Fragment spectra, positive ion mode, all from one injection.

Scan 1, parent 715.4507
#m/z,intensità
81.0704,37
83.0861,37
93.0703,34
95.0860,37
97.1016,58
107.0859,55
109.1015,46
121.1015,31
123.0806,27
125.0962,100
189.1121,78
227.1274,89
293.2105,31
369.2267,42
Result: Small ions: 121.1015 C9H13+, 109.1015 C8H13+, 107.0859 C8H11+, 97.1016 C7H13+, 95.0860 C7H11+, 93.0703 C7H9+, 83.0861 C6H11+, 81.0704 C6H9+. RT 5.1 min.

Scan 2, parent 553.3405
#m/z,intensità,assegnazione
81.0705,59,C6H9+
83.0861,41,C6H11+
93.0704,56,C7H9+
95.0860,76,C7H11+
97.1016,55,C7H13+
107.0858,62,C8H11+
109.1015,66,C8H13+
125.0963,100,
155.0104,83,
189.1145,53,
227.1274,63,C12H19O4+
291.1952,51,C18H27O3+
313.2733,61,C19H37O3+
553.3346,50,C30H49O9+ (precursor)
Result: Tentative composition C30H49O9+. RT 5.1 min.

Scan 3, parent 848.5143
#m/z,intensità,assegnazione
87.0446,13,C4H7O2+
89.0602,68,
105.0702,100,C8H9+
106.0735,8,
121.0650,11,C8H9O+
131.0857,9,C10H11+
133.0860,47,
147.0804,18,C10H11O+
149.0961,6,C10H13O+
177.1121,13,
225.1273,29,C16H17O+
226.1306,5,
269.1534,5,C18H21O2+
373.2161,8,C26H29O2+
Result: Tentative composition C46H74NO13+. RT 5.3 min.

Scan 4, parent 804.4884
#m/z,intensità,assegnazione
87.0446,10,C4H7O2+
89.0602,65,
105.0702,100,C8H9+
106.0735,8,
121.0649,12,C8H9O+
131.0856,9,C10H11+
133.0860,44,
147.0804,17,C10H11O+
149.0960,5,C10H13O+
177.1121,13,
225.1273,27,C16H17O+
226.1307,4,
269.1534,6,C18H21O2+
373.2159,7,C26H29O2+
Result: C44H70NO12+; most likely C44H66O12 as [M+NH4]+. No structure assigned. RT 5.3 min.

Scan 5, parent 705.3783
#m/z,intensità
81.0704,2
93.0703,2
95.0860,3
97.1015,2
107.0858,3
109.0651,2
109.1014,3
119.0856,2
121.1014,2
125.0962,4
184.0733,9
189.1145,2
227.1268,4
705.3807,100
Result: Small ions: 121.1014 C9H13+, 119.0856 C9H11+, 109.1014 C8H13+, 109.0651 C7H9O+, 107.0858 C8H11+, 97.1015 C7H13+, 95.0860 C7H11+, 93.0703 C7H9+, 81.0704 C6H9+. RT 4.9 min.

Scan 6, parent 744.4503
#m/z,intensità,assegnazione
81.0706,26,C6H9+
89.0602,100,C4H9O2+
93.0704,25,C7H9+
95.0860,30,C7H11+
105.0702,99,C8H9+
107.0859,37,C8H11+
109.1014,29,C8H13+
121.0651,62,C8H9O+
123.0807,29,
125.0963,47,
133.0861,68,C6H13O3+
149.0960,28,C10H13O+
189.1144,30,C12H15NO+•
227.1275,53,C12H19O4+
Result: Tentative composition C38H66NO13+. RT 5.0 min.

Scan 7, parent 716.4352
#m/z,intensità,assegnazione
87.0446,10,C4H7O2+
89.0602,65,
105.0702,100,C8H9+
106.0735,9,
121.0650,18,C8H9O+
131.0855,8,C10H11+
133.0860,46,
147.0804,18,C10H11O+
149.0961,6,C10H13O+
165.0910,5,C10H13O2+
177.1121,14,
225.1273,25,C16H17O+
269.1534,7,C18H21O2+
373.2155,6,C26H29O2+
Result: Tentative composition C40H62NO10+. RT 5.3 min.

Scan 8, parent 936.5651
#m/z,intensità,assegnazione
87.0446,14,C4H7O2+
89.0602,68,C4H9O2+
105.0702,100,C8H9+
106.0735,8,
121.0649,10,C8H9O+
131.0703,5,C6H11O3+
131.0856,10,C10H11+
133.0860,44,C6H13O3+
147.0803,20,C10H11O+
149.0960,6,C10H13O+
177.1120,12,C8H17O4+
225.1272,28,C16H17O+
226.1306,5,
373.2158,8,C26H29O2+
Result: Tentative composition C50H82NO15+. RT 5.3 min.

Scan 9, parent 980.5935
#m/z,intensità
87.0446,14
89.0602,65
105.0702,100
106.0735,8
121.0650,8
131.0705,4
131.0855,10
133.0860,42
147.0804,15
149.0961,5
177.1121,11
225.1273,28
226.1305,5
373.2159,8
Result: Small ions: 133.0860 C6H13O3+, 131.0855 C10H11+, 121.0650 C8H9O+, 105.0702 C8H9+, 89.0602 C4H9O2+, 87.0446 C4H7O2+. Often a marker: 133.0860 (polyethylene glycol unit), 89.0602 (polyethylene glycol unit); isomers are possible. RT 5.3 min.

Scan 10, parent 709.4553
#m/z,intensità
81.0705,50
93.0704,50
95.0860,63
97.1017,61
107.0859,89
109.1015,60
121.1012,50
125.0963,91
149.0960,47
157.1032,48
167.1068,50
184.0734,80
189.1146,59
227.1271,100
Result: Small ions: 121.1012 C9H13+, 109.1015 C8H13+, 107.0859 C8H11+, 97.1017 C7H13+, 95.0860 C7H11+, 93.0704 C7H9+, 81.0705 C6H9+. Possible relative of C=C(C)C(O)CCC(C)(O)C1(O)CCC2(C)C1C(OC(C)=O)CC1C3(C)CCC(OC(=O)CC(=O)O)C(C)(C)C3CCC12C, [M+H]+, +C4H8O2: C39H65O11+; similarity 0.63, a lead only. RT 5.1 min.

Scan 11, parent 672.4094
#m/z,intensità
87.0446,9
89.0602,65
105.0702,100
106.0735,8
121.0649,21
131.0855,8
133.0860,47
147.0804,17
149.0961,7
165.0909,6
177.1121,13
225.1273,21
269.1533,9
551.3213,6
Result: Small ions: 149.0961 C10H13O+, 133.0860 C6H13O3+, 131.0855 C10H11+, 121.0649 C8H9O+, 105.0702 C8H9+, 89.0602 C4H9O2+, 87.0446 C4H7O2+. Often a marker: 133.0860 (polyethylene glycol unit), 89.0602 (polyethylene glycol unit); isomers are possible. Tentative formulas, best first: C38H58NO9+ (score 0.39, explains 91%). RT 5.3 min.

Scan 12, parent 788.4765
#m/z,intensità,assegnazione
87.0446,21,C4H7O2+
89.0602,100,C4H9O2+
105.0702,93,C8H9+
107.0858,13,C8H11+
121.0650,81,C8H9O+
123.0806,12,
125.0962,20,
131.0855,14,C10H11+
133.0859,62,C6H13O3+
147.0802,16,C10H11O+
149.0962,14,C10H13O+
177.1122,19,C8H17O4+
227.1274,24,C12H19O4+
269.1534,16,C18H21O2+
Result: Tentative composition C40H70NO14+. A better scan would help confirm this. RT 4.9 min.

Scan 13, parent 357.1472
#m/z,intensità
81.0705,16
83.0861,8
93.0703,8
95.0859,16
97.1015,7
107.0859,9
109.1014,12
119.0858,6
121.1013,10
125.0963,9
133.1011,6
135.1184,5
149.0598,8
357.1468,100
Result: Small ions: 133.1011 C10H13+, 121.1013 C9H13+, 119.0858 C9H11+, 109.1014 C8H13+, 107.0859 C8H11+, 97.1015 C7H13+, 95.0859 C7H11+, 93.0703 C7H9+, 83.0861 C6H11+, 81.0705 C6H9+. RT 5.1 min.

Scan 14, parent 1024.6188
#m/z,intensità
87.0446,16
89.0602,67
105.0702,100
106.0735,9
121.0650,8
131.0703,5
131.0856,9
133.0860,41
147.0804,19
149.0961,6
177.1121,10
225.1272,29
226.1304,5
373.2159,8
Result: Small ions: 149.0961 C10H13O+, 133.0860 C6H13O3+, 131.0856 C10H11+, 121.0650 C8H9O+, 105.0702 C8H9+, 89.0602 C4H9O2+, 87.0446 C4H7O2+. Often a marker: 133.0860 (polyethylene glycol unit), 89.0602 (polyethylene glycol unit); isomers are possible. RT 5.3 min.

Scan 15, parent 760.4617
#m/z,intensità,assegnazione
87.0446,11,C4H7O2+
89.0602,67,C4H9O2+
105.0702,100,C8H9+
106.0735,8,
121.0649,14,C8H9O+
131.0705,5,C6H11O3+
131.0855,9,C10H11+
133.0860,49,C6H13O3+
147.0804,16,C10H11O+
149.0961,6,C10H13O+
177.1121,14,C8H17O4+
225.1273,26,C16H17O+
269.1534,7,C18H21O2+
373.2159,7,
Result: Tentative composition C37H71KNO12+. Another ion of the same compound would help confirm this. RT 5.3 min.

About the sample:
Species: Homo sapiens
Instrument: Q Exactive
Preparation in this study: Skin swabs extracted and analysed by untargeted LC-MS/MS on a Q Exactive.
Material: skin swab
Dataset: MS Person Group 2
Tags: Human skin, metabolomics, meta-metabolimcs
